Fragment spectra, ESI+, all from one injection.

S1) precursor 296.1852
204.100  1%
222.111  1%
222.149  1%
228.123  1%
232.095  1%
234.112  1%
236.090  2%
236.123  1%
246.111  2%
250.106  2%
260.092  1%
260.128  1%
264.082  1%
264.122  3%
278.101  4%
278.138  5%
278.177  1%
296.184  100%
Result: Mass differences fit C5H8 to 228.123. RT = 185 s

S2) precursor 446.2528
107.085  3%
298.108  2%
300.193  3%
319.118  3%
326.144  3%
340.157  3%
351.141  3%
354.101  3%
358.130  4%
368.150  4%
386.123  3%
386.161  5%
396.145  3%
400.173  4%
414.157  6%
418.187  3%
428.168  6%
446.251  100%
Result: Mass differences fit C6H10O4 to 300.193. Fragments with one fitting formula: 107.085 C8H11+. RT = 313 s

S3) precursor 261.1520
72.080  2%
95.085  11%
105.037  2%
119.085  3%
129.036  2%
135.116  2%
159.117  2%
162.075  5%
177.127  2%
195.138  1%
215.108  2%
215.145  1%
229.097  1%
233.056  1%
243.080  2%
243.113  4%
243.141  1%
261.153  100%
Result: Mass differences fit H2O to 243.141, CH2O2 to 215.145. Fragments with one fitting formula: 95.085 C7H11+, 72.080 C4H10N+. RT = 124 s

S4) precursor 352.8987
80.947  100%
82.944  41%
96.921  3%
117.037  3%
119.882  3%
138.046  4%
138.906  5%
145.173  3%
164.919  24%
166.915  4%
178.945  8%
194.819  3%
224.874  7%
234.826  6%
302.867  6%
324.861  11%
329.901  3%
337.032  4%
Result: Likely inorganic or metal-containing ion. Confidence 0.80. RT = 36 s

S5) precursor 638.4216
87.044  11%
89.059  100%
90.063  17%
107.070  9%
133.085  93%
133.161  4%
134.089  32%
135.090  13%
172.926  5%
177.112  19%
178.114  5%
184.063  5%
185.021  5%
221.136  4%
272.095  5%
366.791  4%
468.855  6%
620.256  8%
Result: Fragments with one fitting formula: 133.085 C6H13O3+, 107.070 C4H11O3+, 89.059 C4H9O2+, 87.044 C4H7O2+. Possible markers: 133.085 (polyethylene glycol unit), 89.059 (polyethylene glycol unit). RT = 250 s

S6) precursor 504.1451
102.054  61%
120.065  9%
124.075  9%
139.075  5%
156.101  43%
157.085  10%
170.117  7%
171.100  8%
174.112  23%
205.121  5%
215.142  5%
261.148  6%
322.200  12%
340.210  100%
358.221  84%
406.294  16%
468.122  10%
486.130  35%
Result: Mass differences fit 2 H2O to 468.122. Fragments with one fitting formula: 174.112 C8H16NO3+, 171.100 C9H15O3+, 170.117 C9H16NO2+, 157.085 C8H13O3+, 156.101 C8H14NO2+, 124.075 C7H10NO+, 120.065 C4H10NO3+, 102.054 C4H8NO2+. RT = 276 s

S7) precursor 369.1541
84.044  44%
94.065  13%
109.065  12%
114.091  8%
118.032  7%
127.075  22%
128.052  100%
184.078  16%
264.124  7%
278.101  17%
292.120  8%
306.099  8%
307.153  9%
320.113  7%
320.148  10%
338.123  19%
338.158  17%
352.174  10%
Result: Fragments with one fitting formula: 127.075 C7H11O2+, 109.065 C7H9O+, 94.065 C6H8N+, 84.044 C4H6NO+. Possible markers: 84.044 (glutamate or glutamine fragment). RT = 318 s

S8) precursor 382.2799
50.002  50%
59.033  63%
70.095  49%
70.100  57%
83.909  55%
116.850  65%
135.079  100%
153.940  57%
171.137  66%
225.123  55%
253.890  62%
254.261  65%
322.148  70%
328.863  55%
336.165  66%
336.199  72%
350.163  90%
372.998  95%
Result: Ion formula C18H40NO7+; adduct and structure open. A better scan would help confirm this. RT = 489 s

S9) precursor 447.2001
309.147  3% <C20H21O3+>
313.143  2%
323.164  3% <C21H23O3+>
327.160  3%
337.143  3% <C21H21O4+>
341.137  3% <C20H21O5+>
341.174  3% <C21H25O4+>
351.158  3% <C22H23O4+ loss of C2H8O4>
355.154  3%
369.169  4%
373.164  3%
387.179  3% <C22H27O6+ loss of C2H4O2>
403.209  3% <C23H31O6+ loss of CO2>
415.134  3%
415.177  6%
429.182  4%
429.227  3%
447.201  100% <precursor>
Result: Ion formula probably C24H31O8+. The call may need more than this one scan. Confidence 0.58. RT = 447 s

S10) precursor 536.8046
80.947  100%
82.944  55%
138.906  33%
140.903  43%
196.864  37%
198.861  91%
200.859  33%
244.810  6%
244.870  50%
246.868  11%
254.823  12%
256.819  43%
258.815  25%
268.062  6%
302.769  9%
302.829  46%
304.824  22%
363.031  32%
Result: Likely inorganic or metal-containing ion. Confidence 0.65. RT = 35 s

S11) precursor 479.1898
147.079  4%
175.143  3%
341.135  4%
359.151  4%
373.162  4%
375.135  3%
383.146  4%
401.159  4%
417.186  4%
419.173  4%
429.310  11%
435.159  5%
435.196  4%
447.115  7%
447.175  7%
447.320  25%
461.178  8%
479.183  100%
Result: Mass differences fit H2O to 461.178. RT = 334 s

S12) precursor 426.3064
56.040  1%
89.060  2%
133.086  2%
152.025  1%
171.137  100% <C10H19O2+>
187.236  1%
218.035  1%
230.102  1%
279.952  2%
399.081  1%
Result: Tentatively CCCCCCCC(=O)OCCOCCOCCOCCOCCOCCO or a related isomer (C20H40O8, [M+NH4]+). Class: Fatty Acyls. Confidence 0.50. RT = 490 s.
Structure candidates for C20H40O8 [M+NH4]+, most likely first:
  CCCCCCCC(=O)OCCOCCOCCOCCOCCOCCO, p=0.39
  CCCCC(CC)C(=O)OCCOCCOCCOCCOCCOCCO, p=0.17
  none of these, p=0.44

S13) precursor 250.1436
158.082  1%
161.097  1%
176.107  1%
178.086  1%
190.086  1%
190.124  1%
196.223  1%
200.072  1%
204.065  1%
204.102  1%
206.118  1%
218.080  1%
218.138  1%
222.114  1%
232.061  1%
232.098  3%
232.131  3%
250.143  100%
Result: Ion formula C14H20NO3+; adduct and structure open. Another ion of the same compound would help confirm this. RT = 89 s

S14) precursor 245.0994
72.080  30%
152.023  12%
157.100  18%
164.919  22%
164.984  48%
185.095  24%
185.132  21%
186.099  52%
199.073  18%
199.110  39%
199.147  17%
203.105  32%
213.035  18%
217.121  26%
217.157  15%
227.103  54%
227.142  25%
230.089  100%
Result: Fragments with one fitting formula: 72.080 C4H10N+. RT = 42 s

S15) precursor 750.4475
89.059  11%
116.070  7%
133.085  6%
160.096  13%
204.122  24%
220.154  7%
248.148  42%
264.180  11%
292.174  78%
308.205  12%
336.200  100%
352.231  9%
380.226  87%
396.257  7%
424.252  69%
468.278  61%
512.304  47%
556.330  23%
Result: Tentative formulas, best first: C33H68NO17+ (100% of fragment height). Fragments with one fitting formula: 160.096 C7H14NO3+, 133.085 C6H13O3+, 116.070 C5H10NO2+, 89.059 C4H9O2+. RT = 263 s

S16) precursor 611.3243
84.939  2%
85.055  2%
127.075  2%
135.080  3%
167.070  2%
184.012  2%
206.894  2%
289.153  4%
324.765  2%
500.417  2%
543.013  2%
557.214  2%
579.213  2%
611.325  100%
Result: Ion formula C26H52NaO14+; adduct and structure open. Another ion of the same compound would help confirm this. RT = 287 s

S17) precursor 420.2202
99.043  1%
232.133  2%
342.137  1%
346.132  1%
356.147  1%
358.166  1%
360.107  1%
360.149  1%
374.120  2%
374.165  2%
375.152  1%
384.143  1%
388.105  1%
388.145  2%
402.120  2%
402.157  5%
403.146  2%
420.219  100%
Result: Ion formula C17H35NNaO9+; adduct and structure open. Another ion of the same compound would help confirm this. RT = 196 s

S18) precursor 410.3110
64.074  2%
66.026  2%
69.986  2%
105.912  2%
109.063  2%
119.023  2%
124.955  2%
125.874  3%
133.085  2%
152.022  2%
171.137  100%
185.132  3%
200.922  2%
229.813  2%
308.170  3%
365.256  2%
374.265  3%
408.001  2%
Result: Tentative formulas, best first: C20H44NO7+ (39% of fragment height). Fragments with one fitting formula: 171.137 C10H19O2+. RT = 487 s

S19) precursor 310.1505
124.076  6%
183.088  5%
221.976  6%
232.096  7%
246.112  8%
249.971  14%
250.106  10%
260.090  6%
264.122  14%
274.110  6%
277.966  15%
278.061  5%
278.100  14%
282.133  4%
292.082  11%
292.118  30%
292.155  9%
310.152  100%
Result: Unassigned. RT = 205 s

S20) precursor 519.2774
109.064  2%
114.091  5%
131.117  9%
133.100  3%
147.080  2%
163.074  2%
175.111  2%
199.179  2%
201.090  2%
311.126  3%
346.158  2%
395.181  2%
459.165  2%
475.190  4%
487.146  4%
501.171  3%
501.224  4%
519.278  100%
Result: Fragments with one fitting formula: 133.100 C10H13+, 131.117 C6H15N2O+, 114.091 C6H12NO+, 109.064 C7H9O+. RT = 351 s

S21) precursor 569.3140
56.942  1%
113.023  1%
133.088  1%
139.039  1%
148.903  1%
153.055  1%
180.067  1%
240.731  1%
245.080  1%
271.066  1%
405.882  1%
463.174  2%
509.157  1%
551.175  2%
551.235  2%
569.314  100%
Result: Ion formula C24H50NaO13+; adduct and structure open. Another ion of the same compound would help confirm this. RT = 275 s

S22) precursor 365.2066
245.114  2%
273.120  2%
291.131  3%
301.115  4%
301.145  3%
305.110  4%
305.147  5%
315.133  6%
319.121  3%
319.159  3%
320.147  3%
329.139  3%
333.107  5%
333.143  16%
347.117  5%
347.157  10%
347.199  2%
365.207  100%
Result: Ion formula probably C19H29N2O5+. Another ion of the same compound would help confirm this. RT = 244 s

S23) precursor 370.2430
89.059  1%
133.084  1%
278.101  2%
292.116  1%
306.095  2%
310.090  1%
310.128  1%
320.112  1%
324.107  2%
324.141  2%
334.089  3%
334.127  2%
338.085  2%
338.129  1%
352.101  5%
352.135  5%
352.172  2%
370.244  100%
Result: Ion formula C16H36NO8+; adduct and structure open. A better scan would help confirm this. RT = 153 s

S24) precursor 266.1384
111.043  3% <C6H7O2+>
124.075  3% <C7H10NO+>
192.101  1% <C11H14NO2+ loss of C3H6O2>
206.080  1% <C11H12NO3+ loss of C3H8O>
220.094  2%
220.133  1%
221.126  1%
222.112  1% <C12H16NO3+ loss of C2H4O>
222.148  1% <C13H20NO2+ loss of CO2>
234.075  2%
234.110  2%
238.106  1% <C12H16NO4+ loss of C2H4>
248.054  1%
248.089  5%
248.126  6% <C14H18NO3+ loss of H2O>
249.086  2%
249.122  1%
266.137  100% <precursor>
Result: Ion formula probably C14H20NO4+. Confidence 0.84. RT = 129 s

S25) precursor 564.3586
58.047  5%
61.071  5%
64.982  4%
67.050  5%
80.005  5%
87.043  9% <C4H7O2+>
89.059  85% <C4H9O2+>
90.947  6%
92.020  5%
119.851  5%
133.086  100% <C6H13O3+>
164.882  6%
177.112  23% <C8H17O4+>
243.888  5%
313.172  5%
488.673  5%
541.675  5%
542.224  5%
Result: Likely dodecaethylene glycol, OCCOCCOCCOCCOCCOCCOCCOCCOCCOCCOCCOCCO (C24H50O13, [M+NH4]+). A better scan would help confirm this. Confidence 0.74. RT = 239 s.
Structure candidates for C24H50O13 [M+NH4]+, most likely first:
  dodecaethylene glycol, OCCOCCOCCOCCOCCOCCOCCOCCOCCOCCOCCOCCO, p=0.74
  none of these, p=0.26

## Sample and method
Source given for the study: environmental samples
MS platform: LTQ Orbitrap Elite
Sample: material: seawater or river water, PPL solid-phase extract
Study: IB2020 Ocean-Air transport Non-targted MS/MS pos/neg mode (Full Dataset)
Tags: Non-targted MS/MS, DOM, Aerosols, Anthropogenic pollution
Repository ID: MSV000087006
